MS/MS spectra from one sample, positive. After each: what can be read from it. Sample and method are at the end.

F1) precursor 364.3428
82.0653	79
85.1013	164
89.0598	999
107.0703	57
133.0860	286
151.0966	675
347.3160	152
[M+NH4]+ of C20H42O4; a weak lead is 2-[2-(2-tetradecoxyethoxy)ethoxy]ethanol, CCCCCCCCCCCCCCOCCOCCOCCO or something close to it. Likely class: Organooxygen compounds. Confidence 0.61. Eluted at 11.3 min.
Candidates for C20H42O4 [M+NH4]+, with the chance of each: 2-[2-(2-tetradecoxyethoxy)ethoxy]ethanol, CCCCCCCCCCCCCCOCCOCCOCCO (0.61); something else (0.39)
Peak assignments: 85.1013 = C6H13+; 107.0703 = C4H11O3+; 151.0966 = C6H15O4+; 347.3160 = C20H43O4+ (loss of NH3)

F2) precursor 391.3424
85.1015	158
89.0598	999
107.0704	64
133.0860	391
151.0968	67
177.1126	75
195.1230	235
[M+H]+ of C22H46O5; probably 2-[2-[2-(2-tetradecoxyethoxy)ethoxy]ethoxy]ethanol, CCCCCCCCCCCCCCOCCOCCOCCOCCO or a near isomer. Confidence 0.72. Eluted at 11.4 min.
Candidates for C22H46O5 [M+H]+, with the chance of each: 2-[2-[2-(2-tetradecoxyethoxy)ethoxy]ethoxy]ethanol, CCCCCCCCCCCCCCOCCOCCOCCOCCO (0.72); something else (0.28)
Peak assignments: 85.1015 = C6H13+; 107.0704 = C4H11O3+; 151.0968 = C6H15O4+; 195.1230 = C8H19O5+

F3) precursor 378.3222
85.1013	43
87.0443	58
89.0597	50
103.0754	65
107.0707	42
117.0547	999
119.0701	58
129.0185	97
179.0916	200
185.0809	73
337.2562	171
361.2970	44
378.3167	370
[M+NH4]+ of C20H40O5; a weak lead is methyl 2-[2-(2-tridecoxyethoxy)ethoxy]acetate, CCCCCCCCCCCCCOCCOCCOCC(=O)OC or something close to it. Confidence 0.53. Eluted at 11.4 min.
Candidates for C20H40O5 [M+NH4]+, with the chance of each: methyl 2-[2-(2-tridecoxyethoxy)ethoxy]acetate, CCCCCCCCCCCCCOCCOCCOCC(=O)OC (0.53); something else (0.47)
Peak assignments: 85.1013 = C6H13+; 87.0443 = C4H7O2+; 103.0754 = C5H11O2+; 107.0707 = C4H11O3+; 117.0547 = C5H9O3+; 119.0701 = C5H11O3+; 179.0916 = C7H15O5+

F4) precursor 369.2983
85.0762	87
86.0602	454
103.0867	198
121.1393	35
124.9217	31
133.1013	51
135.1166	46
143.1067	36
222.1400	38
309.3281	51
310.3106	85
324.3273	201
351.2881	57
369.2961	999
Ion formula C20H42NaO4+; adduct and structure open. This ion alone may not settle the call. Eluted at 11.4 min.

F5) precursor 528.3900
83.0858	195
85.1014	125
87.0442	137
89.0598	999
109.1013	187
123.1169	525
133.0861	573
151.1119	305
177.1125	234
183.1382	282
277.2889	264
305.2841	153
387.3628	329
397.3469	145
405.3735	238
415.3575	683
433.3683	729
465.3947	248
Tentative composition C29H54NO7+. Confidence 0.84. Eluted at 11.4 min.
Peak assignments: 83.0858 = C6H11+; 85.1014 = C6H13+; 87.0442 = C4H7O2+; 109.1013 = C8H13+; 123.1169 = C9H15+; 151.1119 = C10H15O+; 183.1382 = C11H19O2+; 277.2889 = C20H37+; 305.2841 = C21H37O+; 387.3628 = C27H47O+; 397.3469 = C28H45O+; 405.3735 = C27H49O2+; 415.3575 = C28H47O2+; 433.3683 = C28H49O3+ (loss of CH5NO4)

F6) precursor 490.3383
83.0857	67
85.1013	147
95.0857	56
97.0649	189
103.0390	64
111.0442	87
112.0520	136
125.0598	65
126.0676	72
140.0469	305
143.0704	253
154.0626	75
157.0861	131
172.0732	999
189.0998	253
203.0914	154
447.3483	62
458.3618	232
Fragments with one fitting formula: 157.0861 C8H13O3+, 143.0704 C7H11O3+, 125.0598 C7H9O2+, 111.0442 C6H7O2+, 103.0390 C4H7O3+, 97.0649 C6H9O+, 95.0857 C7H11+, 85.1013 C6H13+, 83.0857 C6H11+. No confident formula. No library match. Eluted at 11.4 min.

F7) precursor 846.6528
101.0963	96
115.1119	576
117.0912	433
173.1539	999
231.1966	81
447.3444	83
C43H92NO14+; most likely C43H88O14 as [M+NH4]+. No structure assigned. Confidence 0.84. Eluted at 11.5 min.
Candidates for C43H88O14 [M+NH4]+, with the chance of each: CCCCOCC(C)OCC(C)OCC(C)OCC(C)OCC(C)OCC(C)OCC(C)OCC(C)OCC(C)OCC(C)OCC(C)OCC(C)OCC(C)O (in silico) (0.17); CCCCOC(C)COC(C)COC(C)COC(C)COC(C)COC(C)COC(C)COC(C)COC(C)COC(C)COC(C)COC(C)COC(C)CO (0.09); something else (0.74)
Peak assignments: 101.0963 = C6H13O+; 115.1119 = C7H15O+; 117.0912 = C6H13O2+; 173.1539 = C10H21O2+; 231.1966 = C13H27O3+

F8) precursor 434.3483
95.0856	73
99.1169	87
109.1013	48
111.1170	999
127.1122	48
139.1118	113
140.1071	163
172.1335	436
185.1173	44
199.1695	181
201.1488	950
Tentative composition C23H48NO6+. Confidence 0.85. Eluted at 11.5 min.
Peak assignments: 95.0856 = C7H11+; 99.1169 = C7H15+; 109.1013 = C8H13+; 111.1170 = C8H15+; 127.1122 = C8H15O+; 139.1118 = C9H15O+; 172.1335 = C9H18NO2+; 185.1173 = C10H17O3+; 199.1695 = C12H23O2+; 201.1488 = C11H21O3+

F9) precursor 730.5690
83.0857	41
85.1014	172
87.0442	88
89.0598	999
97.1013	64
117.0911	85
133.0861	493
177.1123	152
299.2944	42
[M+NH4]+ of C37H76O12; a weak lead is CCCCCCCCCCCCCCCOCCOCCOCCOCCOCCOCCOCCOCCOCCOCCOCCO or something close to it. Confidence 0.52. Eluted at 11.5 min.
Candidates for C37H76O12 [M+NH4]+, with the chance of each: CCCCCCCCCCCCCCCOCCOCCOCCOCCOCCOCCOCCOCCOCCOCCOCCO (0.41); something else (0.59)
Peak assignments: 83.0857 = C6H11+; 85.1014 = C6H13+; 87.0442 = C4H7O2+; 89.0598 = C4H9O2+; 97.1013 = C7H13+; 117.0911 = C6H13O2+; 133.0861 = C6H13O3+; 177.1123 = C8H17O4+; 299.2944 = C19H39O2+

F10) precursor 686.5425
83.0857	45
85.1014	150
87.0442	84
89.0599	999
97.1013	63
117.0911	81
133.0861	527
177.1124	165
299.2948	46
[M+NH4]+ of C35H72O11; a weak lead is CCCCCCCCCCCCCCCOCCOCCOCCOCCOCCOCCOCCOCCOCCOCCO or something close to it. Likely class: Organooxygen compounds. Confidence 0.52. Eluted at 11.5 min.
Candidates for C35H72O11 [M+NH4]+, with the chance of each: CCCCCCCCCCCCCCCOCCOCCOCCOCCOCCOCCOCCOCCOCCOCCO (0.40); something else (0.60)
Peak assignments: 83.0857 = C6H11+; 85.1014 = C6H13+; 87.0442 = C4H7O2+; 89.0599 = C4H9O2+; 97.1013 = C7H13+; 117.0911 = C6H13O2+; 133.0861 = C6H13O3+; 177.1124 = C8H17O4+; 299.2948 = C19H39O2+

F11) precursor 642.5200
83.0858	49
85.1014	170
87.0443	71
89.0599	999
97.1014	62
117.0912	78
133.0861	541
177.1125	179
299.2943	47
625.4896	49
Fragments with one fitting formula: 133.0861 C6H13O3+, 117.0912 C6H13O2+, 97.1014 C7H13+, 89.0599 C4H9O2+, 87.0443 C4H7O2+, 85.1014 C6H13+. Often a marker: 133.0861 (polyethylene glycol unit), 89.0599 (polyethylene glycol unit); isomers are possible. No confident formula. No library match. Eluted at 11.5 min.

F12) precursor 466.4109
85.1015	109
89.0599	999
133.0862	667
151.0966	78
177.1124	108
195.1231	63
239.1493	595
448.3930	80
[M+NH4]+ of C25H52O6; a weak lead is CCCCCCCCCCCCCCCOCCOCCOCCOCCOCCO or something close to it. Confidence 0.52. Eluted at 11.5 min.
Candidates for C25H52O6 [M+NH4]+, with the chance of each: CCCCCCCCCCCCCCCOCCOCCOCCOCCOCCO (0.52); something else (0.48)
Peak assignments: 85.1015 = C6H13+; 151.0966 = C6H15O4+; 195.1231 = C8H19O5+; 239.1493 = C10H23O6+

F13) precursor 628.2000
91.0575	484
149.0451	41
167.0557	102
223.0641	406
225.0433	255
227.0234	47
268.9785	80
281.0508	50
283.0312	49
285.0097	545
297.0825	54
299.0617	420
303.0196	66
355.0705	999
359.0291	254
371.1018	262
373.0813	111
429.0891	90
Likely siloxane background ion. Confidence 0.95. Eluted at 11.5 min.

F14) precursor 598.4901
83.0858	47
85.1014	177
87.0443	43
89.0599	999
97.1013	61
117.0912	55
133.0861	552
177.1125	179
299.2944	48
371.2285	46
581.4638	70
[M+NH4]+ of C31H64O9; a weak lead is CCCCCCCCCCCCCCCOCCOCCOCCOCCOCCOCCOCCOCCO or something close to it. Likely class: Organooxygen compounds. Confidence 0.68. Eluted at 11.5 min.
Candidates for C31H64O9 [M+NH4]+, with the chance of each: CCCCCCCCCCCCCCCOCCOCCOCCOCCOCCOCCOCCOCCO (0.68); something else (0.32)
Peak assignments: 83.0858 = C6H11+; 85.1014 = C6H13+; 87.0443 = C4H7O2+; 97.1013 = C7H13+; 117.0912 = C6H13O2+; 299.2944 = C19H39O2+; 371.2285 = C16H35O9+; 581.4638 = C31H65O9+ (loss of NH3)

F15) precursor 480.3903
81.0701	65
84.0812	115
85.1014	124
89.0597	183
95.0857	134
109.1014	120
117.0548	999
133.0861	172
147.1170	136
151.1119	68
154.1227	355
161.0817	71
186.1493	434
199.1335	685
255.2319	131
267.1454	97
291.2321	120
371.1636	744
Tentative composition C25H54NO7+. Confidence 0.53. Eluted at 11.5 min.
Peak assignments: 81.0701 = C6H9+; 85.1014 = C6H13+; 95.0857 = C7H11+; 109.1014 = C8H13+; 117.0548 = C5H9O3+; 147.1170 = C11H15+; 151.1119 = C10H15O+; 154.1227 = C9H16NO+; 161.0817 = C7H13O4+; 186.1493 = C10H20NO2+; 199.1335 = C11H19O3+; 255.2319 = C16H31O2+

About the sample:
Source given for the study: environmental samples
MS platform: Q Exactive
Run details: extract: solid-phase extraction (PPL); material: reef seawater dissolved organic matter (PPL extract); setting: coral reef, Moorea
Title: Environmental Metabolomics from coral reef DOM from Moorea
